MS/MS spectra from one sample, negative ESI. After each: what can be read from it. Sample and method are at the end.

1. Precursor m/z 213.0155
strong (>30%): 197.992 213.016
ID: Ion C7H5N2O6-, likely [M-H]- of C7H6N2O6; structure open. Class: Phenols. Observed at 1253 s. CE 40.

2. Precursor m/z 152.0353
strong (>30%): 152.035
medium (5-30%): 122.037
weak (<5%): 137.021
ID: Ion C7H6NO3-, likely [M-H]- of C7H7NO3; structure open. Observed at 1250 s. CE 40.

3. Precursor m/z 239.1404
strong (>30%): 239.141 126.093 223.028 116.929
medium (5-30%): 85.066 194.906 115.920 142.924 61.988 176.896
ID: No formula scored well. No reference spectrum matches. Observed at 1247 s. CE 40.

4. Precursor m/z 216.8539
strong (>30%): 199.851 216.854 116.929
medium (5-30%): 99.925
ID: Likely inorganic or metal-containing ion. Observed at 1256 s. CE 40.

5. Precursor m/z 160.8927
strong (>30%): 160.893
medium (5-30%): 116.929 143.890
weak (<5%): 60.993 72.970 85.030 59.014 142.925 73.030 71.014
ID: Likely inorganic or metal-containing ion. This scan alone may not settle the call. The spectrum may be mixed. Observed at 1251 s. CE 40.

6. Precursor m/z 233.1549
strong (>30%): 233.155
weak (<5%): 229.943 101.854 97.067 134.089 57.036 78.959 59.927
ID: Ion formula probably C15H21O2-. Observed at 1247 s. CE 40.

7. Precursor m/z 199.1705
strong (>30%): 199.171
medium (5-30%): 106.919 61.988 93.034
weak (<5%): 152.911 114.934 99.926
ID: Ion formula probably C12H23O2-. Observed at 1247 s. CE 40.

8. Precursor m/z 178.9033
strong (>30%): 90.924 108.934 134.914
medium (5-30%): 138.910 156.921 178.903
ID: Likely inorganic or metal-containing ion. Observed at 1251 s. CE 40.

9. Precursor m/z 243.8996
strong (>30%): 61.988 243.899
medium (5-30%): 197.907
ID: Likely inorganic or metal-containing ion. This scan alone may not settle the call. Observed at 1247 s. CE 40.

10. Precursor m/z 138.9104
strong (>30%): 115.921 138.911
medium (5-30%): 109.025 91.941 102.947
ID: Likely inorganic or metal-containing ion. Observed at 1256 s. CE 40.

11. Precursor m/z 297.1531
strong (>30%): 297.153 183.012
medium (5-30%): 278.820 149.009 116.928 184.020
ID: Ion formula probably C16H25O3S-. The spectrum may be mixed. Observed at 1251 s. CE 40.

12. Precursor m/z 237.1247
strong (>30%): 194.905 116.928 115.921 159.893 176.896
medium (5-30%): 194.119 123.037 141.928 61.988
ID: The ion is C12H17N2O3-. Much of the strong signal is not assigned to this ion. Observed at 1255 s. CE 40.

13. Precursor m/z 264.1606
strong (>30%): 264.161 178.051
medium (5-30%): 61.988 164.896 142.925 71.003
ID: Ion formula probably C15H22NO3-. Observed at 1253 s. CE 40.
Peaks: 178.051 C9H8NO3- loss of C6H14 | 264.161 precursor

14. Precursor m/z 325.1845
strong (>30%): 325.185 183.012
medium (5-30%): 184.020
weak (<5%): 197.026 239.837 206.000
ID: Ion C18H29O3S-, likely [M-H]- of C18H30O3S; structure open. Observed at 1253 s. CE 40.
Peaks: 183.012 C8H7O3S- | 184.020 C8H8O3S-• | 325.185 precursor
Candidates for C18H30O3S [M-H]-, with the chance of each: 0.30 Dodecylbenzenesulfonic acid, CCCCCCCCCCCCc1ccc(S(=O)(=O)O)cc1 | 0.11 4-dodecan-3-ylbenzenesulfonic acid, CCCCCCCCCC(CC)c1ccc(S(=O)(=O)O)cc1 | 0.03 3-dodecylbenzenesulfonic acid, CCCCCCCCCCCCc1cccc(S(=O)(=O)O)c1 | 0.56 something else

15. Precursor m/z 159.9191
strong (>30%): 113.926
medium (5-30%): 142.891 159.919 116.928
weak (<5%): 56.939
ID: Likely inorganic or metal-containing ion. The spectrum may be mixed. Observed at 1251 s. CE 40.

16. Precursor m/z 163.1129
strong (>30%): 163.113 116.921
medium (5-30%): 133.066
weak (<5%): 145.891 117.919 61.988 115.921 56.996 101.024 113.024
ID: Ion C11H15O-, likely [M-H]- of C11H16O; structure open. The spectrum may be mixed. Observed at 1247 s. CE 40.

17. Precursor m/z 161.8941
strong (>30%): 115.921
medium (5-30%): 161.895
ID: Likely inorganic or metal-containing ion. The spectrum may be mixed. Observed at 1250 s. CE 40.

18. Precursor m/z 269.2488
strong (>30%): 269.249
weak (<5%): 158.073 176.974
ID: Ion formula probably C17H33O2-. This scan alone may not settle the call. Observed at 1256 s. CE 40.

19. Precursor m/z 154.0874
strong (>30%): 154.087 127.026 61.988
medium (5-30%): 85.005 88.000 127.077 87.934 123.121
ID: Ion formula probably C8H12NO2-. Much of the strong signal is not assigned to this ion. Observed at 1253 s. CE 40.

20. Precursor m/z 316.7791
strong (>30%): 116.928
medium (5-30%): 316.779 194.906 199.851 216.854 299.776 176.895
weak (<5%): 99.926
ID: Likely inorganic or metal-containing ion. Observed at 1257 s. CE 40.

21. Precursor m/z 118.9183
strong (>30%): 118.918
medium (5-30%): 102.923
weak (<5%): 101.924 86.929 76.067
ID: Likely inorganic or metal-containing ion. This scan alone may not settle the call. Observed at 1246 s. CE 40.

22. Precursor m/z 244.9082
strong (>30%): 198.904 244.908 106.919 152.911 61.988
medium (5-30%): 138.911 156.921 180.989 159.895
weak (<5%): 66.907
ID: Likely inorganic or metal-containing ion. The spectrum may be mixed. Observed at 1250 s. CE 40.

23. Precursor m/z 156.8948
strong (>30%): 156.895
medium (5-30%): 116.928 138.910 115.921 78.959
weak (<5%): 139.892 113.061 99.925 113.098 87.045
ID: Likely inorganic or metal-containing ion. The spectrum may be mixed. Observed at 1251 s. CE 40.

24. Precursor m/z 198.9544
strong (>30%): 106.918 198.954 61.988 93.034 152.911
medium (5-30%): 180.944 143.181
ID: No formula scored well. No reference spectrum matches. The spectrum may be mixed. Observed at 1248 s. CE 40.

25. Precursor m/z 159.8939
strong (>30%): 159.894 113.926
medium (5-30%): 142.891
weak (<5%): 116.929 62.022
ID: Likely inorganic or metal-containing ion. Observed at 1249 s. CE 40.

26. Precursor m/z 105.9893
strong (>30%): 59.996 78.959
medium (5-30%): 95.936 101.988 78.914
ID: Likely inorganic or metal-containing ion. Observed at 1252 s. CE 40.

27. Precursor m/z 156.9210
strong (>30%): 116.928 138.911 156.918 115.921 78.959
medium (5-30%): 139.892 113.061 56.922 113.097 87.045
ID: Likely inorganic or metal-containing ion. The spectrum may be mixed. Observed at 1248 s. CE 40.

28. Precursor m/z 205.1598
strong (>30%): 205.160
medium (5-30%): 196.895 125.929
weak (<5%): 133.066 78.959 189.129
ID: Ion C14H21O-, likely [M-H]- of C14H22O; structure open. Observed at 1257 s. CE 40.

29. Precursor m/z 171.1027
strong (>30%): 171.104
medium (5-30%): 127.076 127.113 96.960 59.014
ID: Ion formula probably C9H15O3-. The spectrum may be mixed. Observed at 1251 s. CE 40.
Peaks: 59.014 C2H3O2- | 127.076 C7H11O2- loss of C2H4O | 127.113 C8H15O- loss of CO2 | 171.104 precursor

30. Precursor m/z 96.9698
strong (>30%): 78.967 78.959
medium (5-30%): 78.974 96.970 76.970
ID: Likely inorganic or metal-containing ion. Observed at 1247 s. CE 40.

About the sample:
MS platform: Thermo Q Exactive HF-X Orbitrap
Preparation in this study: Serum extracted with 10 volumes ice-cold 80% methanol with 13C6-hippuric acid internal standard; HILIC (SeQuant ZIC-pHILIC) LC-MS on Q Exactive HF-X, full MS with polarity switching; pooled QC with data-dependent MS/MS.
Run type: pooled QC
Method: negative ion data-dependent MS/MS
Run details: material: Blood (serum); chromatography: HILIC; SeQuant ZIC- pHILIC (150 x 2.1mm,5um)
Dataset: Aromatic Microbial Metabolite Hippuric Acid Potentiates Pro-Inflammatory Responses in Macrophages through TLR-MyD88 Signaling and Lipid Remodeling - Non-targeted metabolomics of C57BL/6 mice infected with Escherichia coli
